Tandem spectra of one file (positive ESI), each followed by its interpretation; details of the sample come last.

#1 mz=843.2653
85.0291 8 C4H5O2+
97.0290 3
107.0494 25 C7H7O+
127.0397 3
173.2052 3
199.0753 9 C13H11O2+
215.0704 22 C13H11O3+
227.0700 7 C14H11O3+
229.0853 11 C14H13O3+
239.0698 4
251.0708 3
347.0906 7 C21H15O5+
359.0934 3
371.0915 4 C23H15O5+
383.0899 3
453.1313 4 C28H21O6+
463.1128 5
465.1318 6 C29H21O6+
475.1186 3
477.1421 4
481.1290 8 C29H21O7+
493.1282 29 C30H21O7+
557.1569 3
569.1588 7 C36H25O7+
575.1695 15 C35H27O8+
587.1694 100 C36H27O8+
681.2110 14 C42H33O9+ (C6H10O5 lost)
749.2215 6 C42H37O13+ (C6H6O lost)
[M+H]+ of C48H42O14; a weak lead is OCC1OC(Oc2cc(O)c3c(c2)C2C(c4ccc(O)cc4)c4c(O)cc(O)cc4C4c5c(cc(O)cc5C2C3c2ccc(O)cc2)OC4c2ccc(O)cc2)C(O)C(O)C1O or something close to it. Likely class: 2-arylbenzofuran flavonoids. Estimated probability 0.52. RT = 246 s

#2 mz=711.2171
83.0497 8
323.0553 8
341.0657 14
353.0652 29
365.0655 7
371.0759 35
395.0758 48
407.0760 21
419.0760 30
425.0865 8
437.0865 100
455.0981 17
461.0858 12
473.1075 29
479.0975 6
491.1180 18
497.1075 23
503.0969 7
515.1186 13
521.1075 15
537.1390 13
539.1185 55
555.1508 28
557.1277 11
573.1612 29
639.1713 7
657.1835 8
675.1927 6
Composition C32H39O18+; not identified further. A better scan would help confirm this. Much of the strong signal is not assigned to this ion. RT = 249 s

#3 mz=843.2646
85.0290 15 C4H5O2+
107.0495 49 C7H7O+
127.0394 4
199.0752 10 C13H11O2+
215.0702 26 C13H11O3+
227.0705 6 C14H11O3+
229.0860 36 C14H13O3+
239.0706 5 C15H11O3+
347.0919 5 C21H15O5+
359.0904 6 C22H15O5+
371.0908 9 C23H15O5+
383.0921 3
387.0879 4
453.1323 6 C28H21O6+
463.1160 11 C29H19O6+
465.1340 14 C29H21O6+
475.1203 5 C30H19O6+
477.1345 4
481.1278 13 C29H21O7+
493.1280 38 C30H21O7+
557.1564 4
569.1596 8 C36H25O7+
575.1700 22 C35H27O8+
587.1699 100 C36H27O8+
611.1714 3
629.1807 4
681.2119 25 C42H33O9+ (C6H10O5 lost)
749.2250 4
[M+H]+ of C48H42O14; a weak lead is OCC1OC(Oc2cc(O)c3c(c2)C2C(c4ccc(O)cc4)c4c(O)cc(O)cc4C4c5c(cc(O)cc5C2C3c2ccc(O)cc2)OC4c2ccc(O)cc2)C(O)C(O)C1O or something close to it. Estimated probability 0.52. RT = 242 s

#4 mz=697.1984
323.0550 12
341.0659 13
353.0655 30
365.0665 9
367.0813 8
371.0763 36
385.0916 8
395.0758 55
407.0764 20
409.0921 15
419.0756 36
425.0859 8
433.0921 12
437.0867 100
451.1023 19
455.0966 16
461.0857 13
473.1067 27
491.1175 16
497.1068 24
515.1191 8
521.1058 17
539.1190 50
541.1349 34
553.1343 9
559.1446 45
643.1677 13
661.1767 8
Composition C31H37O18+; not identified further. A better scan would help confirm this. RT = 244 s

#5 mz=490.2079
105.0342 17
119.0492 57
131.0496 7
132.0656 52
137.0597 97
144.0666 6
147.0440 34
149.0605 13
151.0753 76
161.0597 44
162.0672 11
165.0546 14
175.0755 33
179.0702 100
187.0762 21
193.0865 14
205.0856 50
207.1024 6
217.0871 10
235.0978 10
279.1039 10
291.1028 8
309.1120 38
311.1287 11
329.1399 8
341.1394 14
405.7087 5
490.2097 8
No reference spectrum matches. Candidate ion formulas, none certain: C25H32NO9+ (100% of fragment height). The first would be C25H28O9 as [M+NH4]+. Under C25H32NO9+: peaks explained: 341.1394 C20H21O5+, 329.1399 C19H21O5+, 311.1287 C19H19O4+, 309.1120 C19H17O4+, 235.0978 C13H15O4+, 217.0871 C13H13O3+, 207.1024 C12H15O3+, 205.0856 C12H13O3+, 193.0865 C11H13O3+, 187.0762 C12H11O2+, 179.0702 C10H11O3+, 175.0755 C11H11O2+, 165.0546 C9H9O3+, 161.0597 C10H9O2+, 151.0753 C9H11O2+, 149.0605 C9H9O2+, 147.0440 C9H7O2+, 137.0597 C8H9O2+, 131.0496 C9H7O+, 119.0492 C8H7O+, 105.0342 C7H5O+. RT = 245 s

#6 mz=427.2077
85.0656 4
95.0861 8 C7H11+
113.0598 3
114.0551 4 C5H8NO2+
119.0857 8 C9H11+
123.0805 8 C8H11O+
139.0507 4 C6H7N2O2+
142.0500 17 C6H8NO3+
147.0818 4
147.1168 6 C11H15+
149.0961 37 C10H13O+
151.0750 4 C9H11O2+
157.0607 13 C6H9N2O3+
160.0606 4
161.1324 9 C12H17+
163.1119 8 C11H15O+
165.1279 4
167.0454 7 C7H7N2O3+
171.1165 8 C13H15+
185.0557 73 C7H9N2O4+
189.1273 79 C13H17O+
191.1431 11 C13H19O+
203.0663 29 C7H11N2O5+
207.1381 100 C13H19O2+
221.0765 7 C7H13N2O6+
255.0974 5 C11H15N2O5+ (C9H16O3 lost)
373.1772 12 C20H25N2O5+ (3 H2O lost)
391.1880 13 C20H27N2O6+ (2 H2O lost)
Likely formula C20H30N2O8 ([M+H]+, ion C20H31N2O8+). Estimated probability 0.83. RT = 240 s

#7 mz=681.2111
107.0494 50 C7H7O+
199.0755 16 C13H11O2+
215.0701 39 C13H11O3+
227.0692 10
229.0859 13 C14H13O3+
239.0697 9 C15H11O3+
325.0706 15 C18H13O6+
359.0910 8 C22H15O5+
371.0903 10 C23H15O5+
379.0806 10 C21H15O7+
391.0802 18 C22H15O7+
409.0915 16 C22H17O8+
421.0929 14 C23H17O8+
427.1022 17 C22H19O9+
439.1026 13 C23H19O9+
463.1198 12 C29H19O6+
465.1323 7 C29H21O6+
475.1174 15 C30H19O6+
481.1231 14
493.1270 52 C30H21O7+ (C12H12O2 lost)
511.1229 10
523.1245 10
541.1362 9
543.1404 7
569.1588 14 C36H25O7+ (C6H8O2 lost)
575.1714 12 C35H27O8+ (C7H6O lost)
587.1692 100 C36H27O8+ (C6H6O lost)
681.2046 6 C42H33O9+ (precursor)
[M+H]+ of C42H32O9; a weak lead is Carasiphenol C, Oc1ccc(C2Oc3cc(O)c4c(c3C2c2cc(O)cc(O)c2)C2C(c3ccc(O)cc3)c3c(O)cc(O)cc3C2C4c2ccc(O)cc2)cc1 or something close to it. Estimated probability 0.51. RT = 246 s

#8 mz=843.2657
85.0290 13 C4H5O2+
107.0495 48 C7H7O+
127.0390 4
199.0752 11 C13H11O2+
215.0702 29 C13H11O3+
227.0701 5 C14H11O3+
229.0859 33 C14H13O3+
239.0701 5 C15H11O3+
347.0914 4 C21H15O5+
359.0918 6 C22H15O5+
371.0912 9 C23H15O5+
387.0876 3
399.0868 4
453.1350 5 C28H21O6+
463.1171 9 C29H19O6+
465.1337 13 C29H21O6+
475.1165 6 C30H19O6+
477.1354 5 C30H21O6+
481.1277 15 C29H21O7+
493.1279 36 C30H21O7+
557.1608 3
569.1594 9 C36H25O7+
575.1697 21 C35H27O8+
587.1699 100 C36H27O8+
611.1729 3
629.1811 3
681.2118 25 C42H33O9+ (C6H10O5 lost)
749.2225 4 C42H37O13+ (C6H6O lost)
[M+H]+ of C48H42O14; a weak lead is OCC1OC(Oc2cc(O)c3c(c2)C2C(c4ccc(O)cc4)c4c(O)cc(O)cc4C4c5c(cc(O)cc5C2C3c2ccc(O)cc2)OC4c2ccc(O)cc2)C(O)C(O)C1O or something close to it. Estimated probability 0.52. RT = 238 s

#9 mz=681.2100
107.0494 96 C7H7O+
199.0755 20 C13H11O2+
215.0704 50 C13H11O3+
227.0706 14 C14H11O3+
229.0856 30 C14H13O3+
325.0708 21 C18H13O6+
337.0707 16 C19H13O6+
347.0909 15 C21H15O5+
355.0820 19 C19H15O7+
371.0913 27 C23H15O5+
379.0818 29 C21H15O7+
391.0796 26 C22H15O7+
403.0814 13 C23H15O7+
409.0926 17 C22H17O8+
421.0904 39 C23H17O8+
427.1023 16 C22H19O9+
457.1131 18
463.1139 20
465.1313 12 C29H21O6+
475.1169 29 C30H19O6+
481.1262 37 C29H21O7+
493.1278 66 C30H21O7+ (C12H12O2 lost)
523.1227 23
525.1032 29
543.1127 24
569.1601 20 C36H25O7+ (C6H8O2 lost)
575.1680 24 C35H27O8+ (C7H6O lost)
587.1703 100 C36H27O8+ (C6H6O lost)
[M+H]+ of C42H32O9; a weak lead is Carasiphenol C, Oc1ccc(C2Oc3cc(O)c4c(c3C2c2cc(O)cc(O)c2)C2C(c3ccc(O)cc3)c3c(O)cc(O)cc3C2C4c2ccc(O)cc2)cc1 or something close to it. Estimated probability 0.51. RT = 247 s

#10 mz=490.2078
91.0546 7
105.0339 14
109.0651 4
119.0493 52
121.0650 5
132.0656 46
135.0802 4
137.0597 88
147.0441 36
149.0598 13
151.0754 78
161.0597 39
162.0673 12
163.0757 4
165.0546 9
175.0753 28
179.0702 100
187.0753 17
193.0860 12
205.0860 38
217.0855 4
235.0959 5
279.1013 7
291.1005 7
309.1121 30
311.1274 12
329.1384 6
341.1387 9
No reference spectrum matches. Candidate ion formulas, none certain: C25H32NO9+ (100% of fragment height). The first would be C25H28O9 as [M+NH4]+. Under C25H32NO9+: fragment formulas: 341.1387 C20H21O5+, 329.1384 C19H21O5+, 311.1274 C19H19O4+, 309.1121 C19H17O4+, 279.1013 C18H15O3+, 235.0959 C13H15O4+, 217.0855 C13H13O3+, 205.0860 C12H13O3+, 193.0860 C11H13O3+, 187.0753 C12H11O2+, 179.0702 C10H11O3+, 175.0753 C11H11O2+, 165.0546 C9H9O3+, 163.0757 C10H11O2+, 161.0597 C10H9O2+, 151.0754 C9H11O2+, 149.0598 C9H9O2+, 147.0441 C9H7O2+, 137.0597 C8H9O2+, 135.0802 C9H11O+, 121.0650 C8H9O+, 119.0493 C8H7O+, 105.0339 C7H5O+, 91.0546 C7H7+. RT = 244 s

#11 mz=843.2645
85.0290 12 C4H5O2+
107.0495 45 C7H7O+
127.0394 3
199.0755 10 C13H11O2+
215.0703 25 C13H11O3+
227.0707 7 C14H11O3+
229.0858 37 C14H13O3+
239.0695 7 C15H11O3+
347.0904 4
359.0911 5 C22H15O5+
371.0912 9 C23H15O5+
453.1334 7 C28H21O6+
463.1184 10 C29H19O6+
465.1332 16 C29H21O6+
475.1180 7 C30H19O6+
477.1341 7 C30H21O6+
481.1277 14 C29H21O7+
493.1283 40 C30H21O7+
517.1310 3
557.1583 5 C35H25O7+
569.1583 7 C36H25O7+
575.1701 20 C35H27O8+
587.1698 100 C36H27O8+
599.1709 4
611.1684 5 C38H27O8+
629.1815 6 C38H29O9+
653.1818 4
681.2117 24 C42H33O9+ (C6H10O5 lost)
[M+H]+ of C48H42O14; a weak lead is OCC1OC(Oc2cc(O)c3c(c2)C2C(c4ccc(O)cc4)c4c(O)cc(O)cc4C4c5c(cc(O)cc5C2C3c2ccc(O)cc2)OC4c2ccc(O)cc2)C(O)C(O)C1O or something close to it. Estimated probability 0.52. RT = 240 s

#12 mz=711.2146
307.0600 15 C18H11O5+
325.0710 15 C18H13O6+
329.0656 29 C17H13O7+
337.0697 33 C19H13O6+
353.0661 18 C19H13O7+
355.0811 41 C19H15O7+
379.0812 63 C21H15O7+
391.0814 22 C22H15O7+
395.0764 32 C21H15O8+
403.0812 49
409.0918 20 C22H17O8+
421.0916 100
439.1019 24 C23H19O9+
445.0915 15
457.1125 31 C23H21O10+
475.1231 25 C23H23O11+
481.1124 28
499.1254 12 C25H23O11+
505.1146 12
513.1400 12 C26H25O11+ (C6H14O7 lost)
523.1241 52
531.1478 8 C26H27O12+ (C6H12O6 lost)
541.1330 13
555.1509 28
557.1293 12
573.1600 51 C28H29O13+ (C4H10O5 lost)
657.1808 14 C32H33O15+ (3 H2O lost)
675.1924 8 C32H35O16+ (2 H2O lost)
Composition C32H39O18+; not identified further. Likely class: Flavonoids. Estimated probability 0.92. RT = 244 s.
Structure candidates for C32H38O18 [M+H]+, most likely first: CC1OC(OC2C(c3c(O)c(C4OCC(O)C(O)C4O)c(O)c4c(=O)cc(-c5ccc(O)cc5)oc34)OC(CO)C(O)C2O)C(O)C(O)C1O 7%; CC1OC(OC2C(c3c(O)c(C4OCC(O)C(O)C4O)c4oc(-c5ccc(O)cc5)cc(=O)c4c3O)OC(CO)C(O)C2O)C(O)C(O)C1O 5%; other 88%

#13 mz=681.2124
107.0495 100 C7H7O+
199.0753 18 C13H11O2+
215.0702 55 C13H11O3+
227.0706 12 C14H11O3+
229.0861 35 C14H13O3+
239.0705 13 C15H11O3+
251.0706 7 C16H11O3+
313.0702 22 C17H13O6+
337.0689 12
347.0919 10 C21H15O5+
359.0920 9 C22H15O5+
371.0915 22 C23H15O5+
379.0815 34 C21H15O7+
387.0853 9 C23H15O6+
399.0854 9 C24H15O6+
453.1333 6 C28H21O6+
463.1165 11 C29H19O6+
465.1330 18 C29H21O6+
475.1196 22 C30H19O6+
477.1316 6 C30H21O6+
481.1271 23 C29H21O7+
483.1295 7
493.1284 62 C30H21O7+ (C12H12O2 lost)
541.1305 8 C34H21O7+ (C8H12O2 lost)
569.1589 15 C36H25O7+ (C6H8O2 lost)
575.1703 30 C35H27O8+ (C7H6O lost)
587.1699 94 C36H27O8+ (C6H6O lost)
681.2047 12 C42H33O9+ (precursor)
[M+H]+ of C42H32O9; a weak lead is Carasiphenol C, Oc1ccc(C2Oc3cc(O)c4c(c3C2c2cc(O)cc(O)c2)C2C(c3ccc(O)cc3)c3c(O)cc(O)cc3C2C4c2ccc(O)cc2)cc1 or something close to it. Estimated probability 0.51. RT = 243 s

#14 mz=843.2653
85.0290 17 C4H5O2+
107.0495 49 C7H7O+
127.0393 4
199.0754 11 C13H11O2+
215.0702 27 C13H11O3+
227.0703 5 C14H11O3+
229.0857 34 C14H13O3+
239.0695 4
251.0710 3
347.0917 4
359.0914 5 C22H15O5+
371.0925 10 C23H15O5+
383.0907 3
387.0832 3
399.0848 4
451.1132 3
453.1342 5 C28H21O6+
463.1187 10 C29H19O6+
465.1335 13 C29H21O6+
475.1179 4
481.1289 17 C29H21O7+
493.1285 38 C30H21O7+
569.1590 12 C36H25O7+
575.1709 24 C35H27O8+
587.1700 100 C36H27O8+
611.1691 5 C38H27O8+
629.1804 4
681.2115 25 C42H33O9+ (C6H10O5 lost)
[M+H]+ of C48H42O14; a weak lead is OCC1OC(Oc2cc(O)c3c(c2)C2C(c4ccc(O)cc4)c4c(O)cc(O)cc4C4c5c(cc(O)cc5C2C3c2ccc(O)cc2)OC4c2ccc(O)cc2)C(O)C(O)C1O or something close to it. Likely class: 2-arylbenzofuran flavonoids. Estimated probability 0.52. RT = 243 s

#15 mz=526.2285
85.0288 4
137.0596 17 C8H9O2+
149.0598 3
151.0755 22 C9H11O2+
175.0757 11 C11H11O2+
189.0906 2
193.0864 2
271.0962 11 C16H15O4+
273.1116 10 C16H17O4+
299.1277 26 C18H19O4+
317.1382 100 C18H21O5+
[M+NH4]+ of C25H32O11; a weak lead is 4,7'-Epoxy-3'-methoxy-4',5,9,9'-lignanetetrol 9'-glucoside, COc1cc(C2Oc3c(O)cc(CCCO)cc3C2COC2OC(CO)C(O)C(O)C2O)ccc1O or something close to it. Estimated probability 0.52. RT = 248 s.
Structure candidates for C25H32O11 [M+NH4]+, most likely first: 4,7'-Epoxy-3'-methoxy-4',5,9,9'-lignanetetrol 9'-glucoside, COc1cc(C2Oc3c(O)cc(CCCO)cc3C2COC2OC(CO)C(O)C(O)C2O)ccc1O 28%; Massonianoside D, COc1cc(C2Oc3c(O)cc(CCCO)cc3C2CO)ccc1OC1OC(CO)C(O)C(O)C1O 4%; other 68%

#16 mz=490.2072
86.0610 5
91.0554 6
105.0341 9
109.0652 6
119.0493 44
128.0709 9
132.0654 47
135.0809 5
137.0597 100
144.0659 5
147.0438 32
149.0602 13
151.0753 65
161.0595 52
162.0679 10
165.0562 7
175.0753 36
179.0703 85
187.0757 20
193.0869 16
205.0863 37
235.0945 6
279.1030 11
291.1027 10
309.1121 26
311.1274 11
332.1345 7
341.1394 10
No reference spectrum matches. Candidate ion formulas, none certain: C25H32NO9+ (97% of fragment height). Under C25H32NO9+: assigned ions: 341.1394 C20H21O5+, 332.1345 C14H22NO8+, 311.1274 C19H19O4+, 309.1121 C19H17O4+, 279.1030 C18H15O3+, 205.0863 C12H13O3+, 193.0869 C11H13O3+, 187.0757 C12H11O2+, 179.0703 C10H11O3+, 175.0753 C11H11O2+, 161.0595 C10H9O2+, 151.0753 C9H11O2+, 149.0602 C9H9O2+, 147.0438 C9H7O2+, 137.0597 C8H9O2+, 135.0809 C9H11O+, 119.0493 C8H7O+, 109.0652 C7H9O+, 105.0341 C7H5O+. RT = 250 s

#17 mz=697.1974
323.0556 10 C18H11O6+
341.0657 15 C18H13O7+
353.0659 31 C19H13O7+
365.0665 9 C20H13O7+
371.0761 28
377.0646 7
395.0761 55 C19H16NaO8+
407.0764 19
419.0766 34
425.0873 8
437.0865 100
443.0945 6 C20H20NaO10+
455.0972 14 C21H20NaO10+
461.0838 12
473.1071 25 C21H22NaO11+
479.1001 9 C16H24NaO15+
485.0875 5
491.1210 16
497.1091 21 C16H26NaO16+
503.0960 8
515.1179 9 C23H24NaO12+ (C6H14O6 lost)
521.1118 15
539.1185 45 C27H23O12+ (C2H15NaO6 lost)
541.1355 22
557.1303 7
559.1451 31
643.1645 12
661.1775 8
Best ion formula, uncertain: C29H38NaO18+. A better scan would help confirm this. Estimated probability 0.66. RT = 241 s

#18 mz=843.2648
85.0291 11 C4H5O2+
107.0495 47 C7H7O+
127.0388 3
199.0754 10 C13H11O2+
215.0701 26 C13H11O3+
227.0707 5 C14H11O3+
229.0859 36 C14H13O3+
239.0706 6 C15H11O3+
347.0910 3
359.0912 5 C22H15O5+
371.0912 8 C23H15O5+
399.0857 4
453.1333 6 C28H21O6+
463.1176 9 C29H19O6+
465.1333 12 C29H21O6+
475.1172 7 C30H19O6+
477.1336 6 C30H21O6+
481.1289 14 C29H21O7+
493.1280 36 C30H21O7+
557.1564 4
569.1589 8 C36H25O7+
575.1703 19 C35H27O8+
587.1699 100 C36H27O8+
611.1695 4 C38H27O8+
629.1785 5 C38H29O9+
653.1783 4
681.2117 23 C42H33O9+ (C6H10O5 lost)
749.2233 3
[M+H]+ of C48H42O14; a weak lead is OCC1OC(Oc2cc(O)c3c(c2)C2C(c4ccc(O)cc4)c4c(O)cc(O)cc4C4c5c(cc(O)cc5C2C3c2ccc(O)cc2)OC4c2ccc(O)cc2)C(O)C(O)C1O or something close to it. Estimated probability 0.52. RT = 239 s

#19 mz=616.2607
93.0340 4
121.0652 3
125.0599 2
149.0597 10 C9H9O2+
153.0908 6 C9H13O2+
161.0597 16 C10H9O2+
177.0547 16 C10H9O3+
181.0860 17 C10H13O3+
191.0703 14 C11H11O3+
193.0860 17 C11H13O3+
209.0808 100 C11H13O4+
454.3163 3
[M+NH4]+ of C28H38O14; a weak lead is COc1cc(C=CCO)cc(OC)c1OC(CO)C(O)c1cc(OC)c(OC2OC(CO)C(O)C(O)C2O)c(OC)c1 or something close to it. Likely class: Lignan glycosides. Estimated probability 0.52. RT = 248 s.
Structure candidates for C28H38O14 [M+NH4]+, most likely first: COc1cc(C=CCO)cc(OC)c1OC(CO)C(O)c1cc(OC)c(OC2OC(CO)C(O)C(O)C2O)c(OC)c1 11%; COc1cc(C(O)C(COC2OC(CO)C(O)C(O)C2O)Oc2c(OC)cc(C=CCO)cc2OC)cc(OC)c1O 9%; COc1cc(C(O)C(CO)Oc2c(OC)cc(C=CCOC3OC(CO)C(O)C(O)C3O)cc2OC)cc(OC)c1O 4%; COc1cc(C(O)C(COC2C(O)OC(CO)C(O)C2O)Oc2c(OC)cc(C=CCO)cc2OC)cc(OC)c1O 3%; other 73%

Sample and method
Organism: Welwitschia mirabilis
Mass spectrometer: Orbitrap Fusion
Material: leaf
Setting: botanical garden, adult live plants
Title: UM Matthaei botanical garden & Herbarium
Tags: Plant peptides
